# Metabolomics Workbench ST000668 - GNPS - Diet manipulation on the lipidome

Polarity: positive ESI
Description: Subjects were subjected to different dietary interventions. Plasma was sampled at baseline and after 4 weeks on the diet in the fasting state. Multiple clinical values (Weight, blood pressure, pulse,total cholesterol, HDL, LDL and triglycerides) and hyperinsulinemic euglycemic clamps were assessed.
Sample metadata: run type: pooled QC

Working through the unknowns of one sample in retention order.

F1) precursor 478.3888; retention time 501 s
    478.388: 18 "precursor"
    449.366: 5 "C28H49O4+"
    449.332: 29
    449.228: 4
    391.284: 45 "C24H39O4+"
    279.160: 10 "C16H23O4+"
    209.080: 12 "C11H13O4+"
    191.069: 13 "C11H11O3+"
    167.035: 15 "C8H7O4+"
    149.023: 71 "C8H5O3+"
    88.113: 100 "C5H14N+"
Assignment: Best ion formula, uncertain: C29H52NO4+.

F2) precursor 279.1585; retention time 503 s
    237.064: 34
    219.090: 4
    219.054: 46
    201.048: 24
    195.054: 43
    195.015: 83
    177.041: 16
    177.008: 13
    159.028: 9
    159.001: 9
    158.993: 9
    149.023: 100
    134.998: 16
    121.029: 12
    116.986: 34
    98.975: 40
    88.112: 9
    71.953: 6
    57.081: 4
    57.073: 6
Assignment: C16H23O4+; most likely C16H22O4 as [M+H]+. No structure assigned. Some main peaks are unassigned, so the spectrum may be mixed.

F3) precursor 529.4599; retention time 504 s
    529.458: 100 "precursor"
    492.377: 4
    473.395: 12 "C31H53O3+"
    363.169: 6
    279.110: 5
    279.092: 16
    277.180: 8 "C17H25O3+"
    259.168: 45 "C17H23O2+"
    237.062: 5
    221.118: 44 "C13H17O3+"
    219.089: 5
    219.057: 11
    209.081: 3
    203.108: 17 "C13H15O2+"
    195.054: 4
    195.018: 10
    177.041: 7
    177.006: 4
    165.054: 49 "C9H9O3+"
    149.023: 13 "C8H5O3+"
    147.042: 29
    57.072: 4
Assignment: [M+H]+ of C35H60O3; a weak lead is CCCCCCCCCCCCCCCCCCOC(=O)C=Cc1cc(C(C)(C)C)c(O)c(C(C)(C)C)c1 or something close to it. A better scan would help confirm this.
Ranked candidates for C35H60O3 [M+H]+: CCCCCCCCCCCCCCCCCCOC(=O)C=Cc1cc(C(C)(C)C)c(O)c(C(C)(C)C)c1 (0.64); not listed (0.36)

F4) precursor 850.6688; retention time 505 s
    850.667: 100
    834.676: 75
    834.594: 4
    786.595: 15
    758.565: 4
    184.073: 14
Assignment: Best ion formula, uncertain: C50H93NO7P+.

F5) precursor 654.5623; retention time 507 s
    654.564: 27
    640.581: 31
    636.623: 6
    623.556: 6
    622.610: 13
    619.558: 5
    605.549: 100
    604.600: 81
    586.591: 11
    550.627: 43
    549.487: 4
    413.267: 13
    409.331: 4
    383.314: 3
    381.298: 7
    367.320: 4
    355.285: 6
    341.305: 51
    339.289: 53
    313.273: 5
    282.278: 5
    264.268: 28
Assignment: Best ion formula, uncertain: C39H76NO6+.

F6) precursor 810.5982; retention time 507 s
    810.599: 100 "precursor"
    760.582: 99 "C42H83NO8P+"
    751.584: 3
    654.632: 7
    654.564: 6
    640.588: 8 "C39H78NO5+"
    636.623: 3
    605.549: 16 "C39H73O4+"
    604.601: 11 "C40H78NO2+"
    550.626: 6 "C38H80N+"
    341.303: 5 "C21H41O3+"
    339.288: 5 "C21H39O3+"
    184.073: 41 "C5H15NO4P+"
Assignment: C46H85NO8P+; most likely C46H84NO8P as [M+H]+. No structure assigned. Likely class: Glycerophospholipids.

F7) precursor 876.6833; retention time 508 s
    876.683: 100 "precursor"
    852.682: 54
    849.677: 10 "C51H94O7P+"
    837.679: 31 "C50H94O7P+"
    823.665: 4
    778.608: 9 "C46H85NO6P+"
    654.614: 4
    184.073: 23 "C5H15NO4P+"
Assignment: Best ion formula, uncertain: C52H95NO7P+. A better scan would help confirm this.

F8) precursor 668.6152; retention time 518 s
    650.639: 10
    633.579: 45 "C41H77O4+"
    605.604: 5
    550.628: 100 "C38H80N+"
    369.336: 11 "C23H45O3+"
    339.288: 9 "C21H39O3+"
Assignment: Best ion formula, uncertain: C41H82NO5+. Likely class: Glycerolipids.

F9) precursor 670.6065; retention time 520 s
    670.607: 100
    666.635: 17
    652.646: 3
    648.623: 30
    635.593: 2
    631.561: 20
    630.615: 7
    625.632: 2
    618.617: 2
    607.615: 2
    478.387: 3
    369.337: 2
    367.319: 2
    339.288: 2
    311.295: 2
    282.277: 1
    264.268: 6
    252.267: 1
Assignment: Best ion formula, uncertain: C42H81NNaO3+. A better scan would help confirm this.

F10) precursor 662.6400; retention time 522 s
    662.643: 22 "precursor"
    644.630: 100 "C43H82NO2+"
    626.620: 11 "C43H80NO+"
    614.624: 3
    383.329: 50
    296.294: 5 "C19H38NO+"
    282.279: 3
    278.283: 29 "C19H36N+"
    264.267: 20 "C18H34N+"
Assignment: Best ion formula, uncertain: C43H84NO3+. A better scan would help confirm this.

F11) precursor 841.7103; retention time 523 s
    841.712: 100 "precursor"
    694.681: 69 "C48H88NO+"
    694.537: 7
    684.618: 10
    662.536: 5
    644.630: 4
    631.619: 2
    618.620: 2
    579.533: 42
    184.073: 28 "C5H15NO4P+"
Assignment: A weak lead: SM 44:2;O2, C49H97N2O6P, [M+H]+. A better scan would help confirm this.

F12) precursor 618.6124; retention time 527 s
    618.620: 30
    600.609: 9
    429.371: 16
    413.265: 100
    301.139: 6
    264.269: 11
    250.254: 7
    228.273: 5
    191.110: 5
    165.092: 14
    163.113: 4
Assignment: Best ion formula, uncertain: C41H80NO2+. Some main peaks are unassigned, so the spectrum may be mixed.

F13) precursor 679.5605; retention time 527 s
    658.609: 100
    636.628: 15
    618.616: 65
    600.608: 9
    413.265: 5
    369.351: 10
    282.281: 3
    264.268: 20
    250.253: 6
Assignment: Reads as inorganic or metal-containing ion.

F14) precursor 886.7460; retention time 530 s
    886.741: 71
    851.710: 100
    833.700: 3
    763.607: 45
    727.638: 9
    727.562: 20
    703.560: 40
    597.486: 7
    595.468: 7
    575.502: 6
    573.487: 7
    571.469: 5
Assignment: Best ion formula, uncertain: C55H100NO7+.

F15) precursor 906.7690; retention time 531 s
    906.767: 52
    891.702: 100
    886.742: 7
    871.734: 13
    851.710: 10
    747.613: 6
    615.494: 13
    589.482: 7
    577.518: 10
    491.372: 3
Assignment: Ion formula C55H104NO8+; adduct and structure open. A better scan would help confirm this. Some main peaks are unassigned, so the spectrum may be mixed.

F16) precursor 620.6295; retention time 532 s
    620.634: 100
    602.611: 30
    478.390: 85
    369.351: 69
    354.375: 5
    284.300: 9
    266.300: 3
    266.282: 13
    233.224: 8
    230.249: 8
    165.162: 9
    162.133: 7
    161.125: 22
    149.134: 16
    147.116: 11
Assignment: Best ion formula, uncertain: C41H82NO2+. This ion alone may not settle the call. Some main peaks are unassigned, so the spectrum may be mixed.

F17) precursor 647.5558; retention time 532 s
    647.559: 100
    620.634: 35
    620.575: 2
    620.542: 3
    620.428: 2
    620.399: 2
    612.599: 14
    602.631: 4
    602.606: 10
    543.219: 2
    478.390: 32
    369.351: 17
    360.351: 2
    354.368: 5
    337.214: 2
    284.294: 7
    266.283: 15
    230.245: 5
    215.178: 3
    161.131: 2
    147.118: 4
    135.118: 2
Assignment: Best ion formula, uncertain: C39H76NaO5+. This ion alone may not settle the call.

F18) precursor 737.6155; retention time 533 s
    737.620: 85 "precursor"
    701.545: 100
    696.697: 10
    696.588: 9 "C45H78NO4+"
    682.663: 6
    682.594: 40
    651.654: 6
    647.557: 27 "C43H71N2O2+"
    647.453: 6
    633.634: 14
    632.626: 7
    620.627: 10
    612.592: 6
    577.519: 14 "C37H69O4+"
    549.484: 6 "C35H65O4+"
    409.331: 16 "C25H45O4+"
    383.315: 16 "C23H43O4+"
    369.351: 58
    333.202: 13
    311.221: 7 "C18H31O4+"
    88.113: 28 "C5H14N+"
    59.063: 21
Assignment: Ion formula C47H81N2O4+; adduct and structure open. This ion alone may not settle the call.

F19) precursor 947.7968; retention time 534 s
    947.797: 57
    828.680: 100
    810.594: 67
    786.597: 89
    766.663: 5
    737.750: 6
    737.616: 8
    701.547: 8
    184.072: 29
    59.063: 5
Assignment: Best ion formula, uncertain: C57H107N2O8+. This ion alone may not settle the call.

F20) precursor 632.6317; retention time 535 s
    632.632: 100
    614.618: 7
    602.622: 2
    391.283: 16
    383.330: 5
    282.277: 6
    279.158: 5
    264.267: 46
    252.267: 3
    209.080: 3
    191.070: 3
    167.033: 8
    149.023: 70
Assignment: Best ion formula, uncertain: C42H82NO2+.

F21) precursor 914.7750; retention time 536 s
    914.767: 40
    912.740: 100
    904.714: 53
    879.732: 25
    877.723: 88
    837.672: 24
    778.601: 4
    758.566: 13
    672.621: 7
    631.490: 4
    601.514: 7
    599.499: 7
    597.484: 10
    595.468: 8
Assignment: Best ion formula, uncertain: C57H102NO7+. What was isolated is the M+2 isotope of that ion.

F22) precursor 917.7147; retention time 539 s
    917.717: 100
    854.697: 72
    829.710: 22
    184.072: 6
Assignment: Best ion formula, uncertain: C57H98NaO7+.
